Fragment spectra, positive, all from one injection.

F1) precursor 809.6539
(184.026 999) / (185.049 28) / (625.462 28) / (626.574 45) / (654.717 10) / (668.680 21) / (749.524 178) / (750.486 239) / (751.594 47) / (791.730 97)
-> Tentatively the lipid SM 42:4;O2 (C47H89N2O6P, [M+H]+). This scan alone may not settle the call. Confidence 0.53. Observed at 57.4 min.
Peak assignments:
  751.594: C45H84O6P+ loss of C2H6N2

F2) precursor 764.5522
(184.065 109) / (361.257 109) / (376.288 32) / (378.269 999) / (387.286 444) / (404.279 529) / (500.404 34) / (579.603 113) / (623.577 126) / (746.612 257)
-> The ion is C44H79NO7P+. This scan alone may not settle the call. Confidence 0.97. Observed at 57.4 min.
Peak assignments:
  387.286: C25H39O3+
  404.279: C24H38NO4+
  623.577: C43H75O2+ loss of CH4NO5P

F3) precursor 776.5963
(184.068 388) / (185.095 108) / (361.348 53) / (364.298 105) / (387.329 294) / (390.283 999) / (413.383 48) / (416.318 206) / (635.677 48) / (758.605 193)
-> Ion formula probably C46H83NO6P+. This scan alone may not settle the call. Observed at 57.2 min.

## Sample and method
Organism: Homo sapiens
Mass spectrometer: LTQ Orbitrap Velos
This injection: material: primary human microvascular endothelial cells; treatment: mock infection; time: 12 h; extract: MPLEx chloroform phase (lipids); method: lipidomics, positive mode, HSS T3 column, LTQ Orbitrap Velos
Study: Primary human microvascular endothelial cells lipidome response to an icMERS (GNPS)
